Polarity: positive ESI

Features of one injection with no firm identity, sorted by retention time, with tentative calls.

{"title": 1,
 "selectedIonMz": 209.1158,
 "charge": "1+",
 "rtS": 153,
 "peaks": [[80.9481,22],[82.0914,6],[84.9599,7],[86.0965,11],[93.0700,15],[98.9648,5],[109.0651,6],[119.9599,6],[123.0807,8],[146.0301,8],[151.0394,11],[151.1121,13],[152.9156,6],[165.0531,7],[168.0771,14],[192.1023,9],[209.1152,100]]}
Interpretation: Low-mass fragments fit 168.0771 C7H10N3O2+, 151.1121 C10H15O+, 123.0807 C8H11O+, 109.0651 C7H9O+, 93.0700 C7H9+, 86.0965 C5H12N+. No confident formula. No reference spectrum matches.

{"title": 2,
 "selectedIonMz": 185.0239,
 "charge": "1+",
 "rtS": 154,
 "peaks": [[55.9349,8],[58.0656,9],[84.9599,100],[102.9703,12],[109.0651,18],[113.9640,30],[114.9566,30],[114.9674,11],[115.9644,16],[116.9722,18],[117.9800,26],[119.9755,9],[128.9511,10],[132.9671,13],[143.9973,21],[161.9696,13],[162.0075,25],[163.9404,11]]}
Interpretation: Reads as inorganic or metal-containing ion. Confidence 0.80.

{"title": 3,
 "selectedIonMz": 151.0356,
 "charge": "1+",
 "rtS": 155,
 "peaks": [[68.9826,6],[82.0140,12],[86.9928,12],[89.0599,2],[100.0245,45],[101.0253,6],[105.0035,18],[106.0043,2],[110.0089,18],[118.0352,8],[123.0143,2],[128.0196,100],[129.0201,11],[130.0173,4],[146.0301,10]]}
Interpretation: Probably not a sample metabolite as such: magnesium adduct ion, MgC5H7N2O2+. Confidence 0.79.
